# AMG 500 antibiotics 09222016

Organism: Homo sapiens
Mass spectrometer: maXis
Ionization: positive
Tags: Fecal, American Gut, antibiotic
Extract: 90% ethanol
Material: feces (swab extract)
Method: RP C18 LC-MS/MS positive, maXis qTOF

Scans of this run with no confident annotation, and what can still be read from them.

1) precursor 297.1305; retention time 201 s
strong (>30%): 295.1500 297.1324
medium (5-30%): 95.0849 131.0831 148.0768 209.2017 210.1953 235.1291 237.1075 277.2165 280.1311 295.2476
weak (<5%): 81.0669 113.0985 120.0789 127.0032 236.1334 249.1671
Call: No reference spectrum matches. Formula: undetermined. Neutral losses: C2H4O2 to 237.1075. Small ions: 95.0849 C7H11+.

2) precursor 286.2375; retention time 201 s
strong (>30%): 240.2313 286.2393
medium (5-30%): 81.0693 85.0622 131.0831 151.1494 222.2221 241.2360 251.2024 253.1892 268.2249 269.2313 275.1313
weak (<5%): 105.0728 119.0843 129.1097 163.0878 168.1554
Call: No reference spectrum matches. Candidate ion formulas, none certain: C16H32NO3+ (score 0.61, explains 22%). Top candidate: [M+H]+ of C16H31NO3. Assuming C16H32NO3+: assigned ions: 240.2313 C15H30NO+, 119.0843 C9H11+, 81.0693 C6H9+. Neutral losses: H2O to 268.2249, CH2O2 to 240.2313.

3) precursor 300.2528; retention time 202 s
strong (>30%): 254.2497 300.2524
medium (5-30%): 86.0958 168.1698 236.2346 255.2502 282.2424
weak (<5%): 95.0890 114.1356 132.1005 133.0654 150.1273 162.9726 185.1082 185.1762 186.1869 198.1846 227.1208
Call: Tentative composition C17H34NO3+.

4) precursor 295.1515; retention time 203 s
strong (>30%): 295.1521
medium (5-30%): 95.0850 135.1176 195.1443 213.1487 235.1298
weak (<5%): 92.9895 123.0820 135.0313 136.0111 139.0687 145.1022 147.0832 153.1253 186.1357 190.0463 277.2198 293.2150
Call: Tentative composition C14H24NaO5+.

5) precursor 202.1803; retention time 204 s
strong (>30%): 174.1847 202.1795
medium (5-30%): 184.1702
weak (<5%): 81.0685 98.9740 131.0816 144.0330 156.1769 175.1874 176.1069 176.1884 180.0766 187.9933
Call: Likely formula C11H23NO2 ([M+H]+, ion C11H24NO2+). This scan alone may not settle the call.
Chance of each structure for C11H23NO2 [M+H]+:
11-aminoundecanoicacid, NCCCCCCCCCCC(=O)O: 0.12
not listed: 0.88
Peaks:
m/z 174.1847 C10H24NO+ loss of CO
m/z 202.1795 C11H24NO2+ precursor

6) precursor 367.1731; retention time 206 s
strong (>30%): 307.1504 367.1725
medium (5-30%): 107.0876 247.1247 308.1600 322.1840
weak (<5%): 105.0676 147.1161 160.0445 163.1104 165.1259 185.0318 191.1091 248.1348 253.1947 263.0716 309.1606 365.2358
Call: Tentative composition C17H28NaO7+.
Peaks:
m/z 147.1161 C11H15+
m/z 163.1104 C11H15O+
m/z 165.1259 C11H17O+
m/z 307.1504 C15H24NaO5+ loss of C2H4O2
m/z 308.1600 C17H24O5+•

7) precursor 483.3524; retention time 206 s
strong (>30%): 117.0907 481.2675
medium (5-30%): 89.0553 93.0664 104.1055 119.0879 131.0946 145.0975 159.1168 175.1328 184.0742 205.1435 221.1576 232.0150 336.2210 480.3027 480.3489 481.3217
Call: Tentatively PPG (8), CC(O)COC(C)COC(C)COC(C)COC(C)COC(C)COC(C)COC(C)CO or a related isomer (C24H50O9, [M+H]+). Some main peaks are unassigned, so the spectrum may be mixed.

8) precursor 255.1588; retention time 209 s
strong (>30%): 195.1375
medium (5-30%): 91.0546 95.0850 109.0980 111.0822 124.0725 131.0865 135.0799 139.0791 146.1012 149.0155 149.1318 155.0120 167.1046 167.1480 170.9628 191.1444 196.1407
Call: Tentative composition C14H23O4+.
Peaks:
m/z 91.0546 C7H7+ loss of C7H16O4
m/z 95.0850 C7H11+ loss of C7H12O4
m/z 135.0799 C9H11O+ loss of C5H12O3
m/z 149.1318 C11H17+ loss of C3H6O4
m/z 195.1375 C12H19O2+ loss of C2H4O2

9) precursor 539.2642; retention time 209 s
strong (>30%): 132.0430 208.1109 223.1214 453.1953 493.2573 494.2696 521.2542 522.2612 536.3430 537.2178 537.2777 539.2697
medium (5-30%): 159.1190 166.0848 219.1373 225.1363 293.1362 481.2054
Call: Tentative composition C32H35N4O4+. This scan alone may not settle the call.
Chance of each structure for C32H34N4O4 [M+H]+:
Okaramine P, CC(C)=CCc1cccc2c1NC1N3C(=O)C4C(O)c5c([nH]c6ccccc56)C(C)(C)C=CN4C(=O)C3CC21O: 0.25
not listed: 0.75
Peaks:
m/z 166.0848 C9H12NO2+
m/z 208.1109 C15H14N+
m/z 219.1373 C14H19O2+
m/z 223.1214 C15H15N2+
m/z 293.1362 C14H19N3O4+•
m/z 493.2573 C31H33N4O2+ loss of CH2O2
m/z 521.2542 C32H33N4O3+ loss of H2O
m/z 522.2612 C32H34N4O3+•
m/z 539.2697 C32H35N4O4+ precursor

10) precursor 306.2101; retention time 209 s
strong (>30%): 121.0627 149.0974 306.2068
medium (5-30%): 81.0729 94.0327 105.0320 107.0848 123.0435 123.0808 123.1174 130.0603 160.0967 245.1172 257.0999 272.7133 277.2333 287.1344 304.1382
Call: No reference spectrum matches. Formula: undetermined. Small ions: 160.0967 C7H14NO3+.

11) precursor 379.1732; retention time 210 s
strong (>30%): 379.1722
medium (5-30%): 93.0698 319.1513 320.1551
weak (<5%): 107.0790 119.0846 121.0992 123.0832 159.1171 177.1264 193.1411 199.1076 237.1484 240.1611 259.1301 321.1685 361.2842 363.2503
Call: Tentative composition C18H28NaO7+.
Peaks:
m/z 93.0698 C7H9+
m/z 119.0846 C9H11+
m/z 159.1171 C12H15+
m/z 177.1264 C12H17O+
m/z 237.1484 C14H21O3+ loss of C4H7NaO4
m/z 259.1301 C14H20NaO3+ loss of C4H8O4
m/z 319.1513 C16H24NaO5+ loss of C2H4O2
m/z 321.1685 C18H25O5+ loss of H3NaO2
m/z 379.1722 C18H28NaO7+ precursor

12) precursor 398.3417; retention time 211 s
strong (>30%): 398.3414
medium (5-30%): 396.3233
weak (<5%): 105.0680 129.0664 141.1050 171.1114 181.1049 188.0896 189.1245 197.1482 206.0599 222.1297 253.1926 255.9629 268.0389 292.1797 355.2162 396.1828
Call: Tentative composition C27H44NO+.

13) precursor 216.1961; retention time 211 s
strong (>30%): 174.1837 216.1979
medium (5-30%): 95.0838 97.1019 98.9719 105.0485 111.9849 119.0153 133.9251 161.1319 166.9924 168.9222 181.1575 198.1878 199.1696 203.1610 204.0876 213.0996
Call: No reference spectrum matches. Formula: undetermined. Neutral losses: NH3 to 199.1696, H2O + NH3 to 181.1575, C2H2O to 174.1837.

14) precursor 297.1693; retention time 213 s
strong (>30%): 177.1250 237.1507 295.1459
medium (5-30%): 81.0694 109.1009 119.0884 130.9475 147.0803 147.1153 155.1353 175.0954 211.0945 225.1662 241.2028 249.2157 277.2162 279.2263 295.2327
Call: Tentative composition C16H25O5+. This scan alone may not settle the call. Some main peaks are unassigned, so the spectrum may be mixed.

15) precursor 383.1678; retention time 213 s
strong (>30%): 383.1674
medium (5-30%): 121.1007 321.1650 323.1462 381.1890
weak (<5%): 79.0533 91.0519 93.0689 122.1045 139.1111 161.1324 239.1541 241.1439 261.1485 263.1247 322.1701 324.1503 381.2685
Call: Likely formula C17H28O8 ([M+Na]+, ion C17H28NaO8+). Likely class: Carboxylic acids and derivatives.
Chance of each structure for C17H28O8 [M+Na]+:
4,6,8-triacetyloxynonan-2-yl acetate, CC(=O)OC(C)CC(CC(CC(C)OC(C)=O)OC(C)=O)OC(C)=O: 0.25
[5-acetyloxy-3,3-bis(2-acetyloxyethyl)pentyl] acetate, CC(=O)OCCC(CCOC(C)=O)(CCOC(C)=O)CCOC(C)=O: 0.23
[(2R,3R,4R,5S)-3,4,5-triacetyloxynonan-2-yl] acetate, CCCCC(OC(C)=O)C(OC(C)=O)C(OC(C)=O)C(C)OC(C)=O: 0.08
not listed: 0.44
Peaks:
m/z 79.0533 C6H7+
m/z 93.0689 C7H9+
m/z 121.1007 C9H13+
m/z 261.1485 C16H21O3+ loss of CH7NaO5
m/z 263.1247 C13H20NaO4+ loss of C4H8O4
m/z 323.1462 C15H24NaO6+ loss of C2H4O2
m/z 383.1674 C17H28NaO8+ precursor

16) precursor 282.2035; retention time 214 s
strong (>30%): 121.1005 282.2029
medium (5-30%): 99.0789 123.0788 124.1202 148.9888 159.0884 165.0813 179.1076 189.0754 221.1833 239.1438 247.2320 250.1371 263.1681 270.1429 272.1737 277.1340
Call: Tentative composition C14H29NNaO3+. This ion alone may not settle the call.

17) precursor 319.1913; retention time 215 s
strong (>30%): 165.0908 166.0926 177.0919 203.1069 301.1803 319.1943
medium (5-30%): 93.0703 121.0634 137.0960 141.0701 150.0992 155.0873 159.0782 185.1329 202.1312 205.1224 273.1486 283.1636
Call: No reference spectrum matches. Formula: undetermined. Neutral losses: H2O to 301.1803, C2H6O to 273.1486. Small ions: 165.0908 C10H13O2+, 137.0960 C9H13O+.

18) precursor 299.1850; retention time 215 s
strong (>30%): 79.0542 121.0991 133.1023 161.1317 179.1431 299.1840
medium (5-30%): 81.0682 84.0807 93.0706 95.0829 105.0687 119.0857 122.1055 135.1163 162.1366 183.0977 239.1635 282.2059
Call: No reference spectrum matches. Formula: undetermined. Neutral losses: C2H4O2 to 239.1635. Small ions: 161.1317 C12H17+, 135.1163 C10H15+, 84.0807 C5H10N+, 79.0542 C6H7+.

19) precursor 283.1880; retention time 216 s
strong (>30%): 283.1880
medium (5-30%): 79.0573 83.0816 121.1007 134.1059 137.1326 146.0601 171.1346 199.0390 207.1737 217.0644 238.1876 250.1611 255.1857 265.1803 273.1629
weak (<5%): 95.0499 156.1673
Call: Composition C14H28NaO4+; not identified further. This ion alone may not settle the call.

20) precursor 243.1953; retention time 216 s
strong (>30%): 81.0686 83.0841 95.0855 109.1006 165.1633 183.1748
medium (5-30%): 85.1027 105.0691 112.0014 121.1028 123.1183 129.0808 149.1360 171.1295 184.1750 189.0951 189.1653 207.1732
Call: Likely formula C14H26O3 ([M+H]+, ion C14H27O3+). This scan alone may not settle the call.
Peaks:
m/z 81.0686 C6H9+ loss of C8H18O3
m/z 95.0855 C7H11+ loss of C7H16O3
m/z 105.0691 C8H9+ loss of C6H18O3
m/z 109.1006 C8H13+ loss of C6H14O3
m/z 165.1633 C12H21+ loss of C2H6O3
m/z 207.1732 C14H23O+ loss of 2 H2O

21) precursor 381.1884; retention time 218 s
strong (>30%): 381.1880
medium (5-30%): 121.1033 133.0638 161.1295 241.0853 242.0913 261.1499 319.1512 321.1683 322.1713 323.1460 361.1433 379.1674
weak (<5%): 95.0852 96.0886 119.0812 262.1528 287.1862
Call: Tentative composition C18H30NaO7+.

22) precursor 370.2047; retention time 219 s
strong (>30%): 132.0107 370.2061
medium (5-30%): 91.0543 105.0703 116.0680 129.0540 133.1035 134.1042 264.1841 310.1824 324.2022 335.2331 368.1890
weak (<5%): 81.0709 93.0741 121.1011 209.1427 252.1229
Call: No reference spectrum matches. Formula: undetermined. Neutral losses: C2H4O2 to 310.1824. Small ions: 129.0540 C6H9O3+, 121.1011 C9H13+, 91.0543 C7H7+.

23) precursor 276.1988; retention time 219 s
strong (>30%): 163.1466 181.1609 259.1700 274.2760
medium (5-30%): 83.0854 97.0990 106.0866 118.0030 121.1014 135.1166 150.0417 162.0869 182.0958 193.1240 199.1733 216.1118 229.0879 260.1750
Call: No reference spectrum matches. Formula: undetermined. Neutral losses: NH3 to 259.1700. Small ions: 83.0854 C6H11+.

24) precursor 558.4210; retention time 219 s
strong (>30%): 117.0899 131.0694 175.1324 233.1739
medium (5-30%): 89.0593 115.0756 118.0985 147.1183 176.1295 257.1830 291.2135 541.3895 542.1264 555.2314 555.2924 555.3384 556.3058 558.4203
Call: Tentative composition C27H60NO10+. Likely class: Organooxygen compounds.
Chance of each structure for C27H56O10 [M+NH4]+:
PPG (9), CC(O)COC(C)COC(C)COC(C)COC(C)COC(C)COC(C)COC(C)COC(C)CO: 0.20
not listed: 0.80
Peaks:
m/z 89.0593 C4H9O2+
m/z 115.0756 C6H11O2+
m/z 117.0899 C6H13O2+
m/z 131.0694 C6H11O3+
m/z 175.1324 C9H19O3+
m/z 233.1739 C12H25O4+
m/z 558.4203 C27H60NO10+ precursor

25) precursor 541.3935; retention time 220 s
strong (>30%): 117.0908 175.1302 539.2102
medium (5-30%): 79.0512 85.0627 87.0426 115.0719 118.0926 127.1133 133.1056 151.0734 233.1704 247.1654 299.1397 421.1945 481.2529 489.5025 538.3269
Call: Likely PPG (9), CC(O)COC(C)COC(C)COC(C)COC(C)COC(C)COC(C)COC(C)COC(C)CO or a close isomer (C27H56O10, [M+H]+). Some main peaks are unassigned, so the spectrum may be mixed.
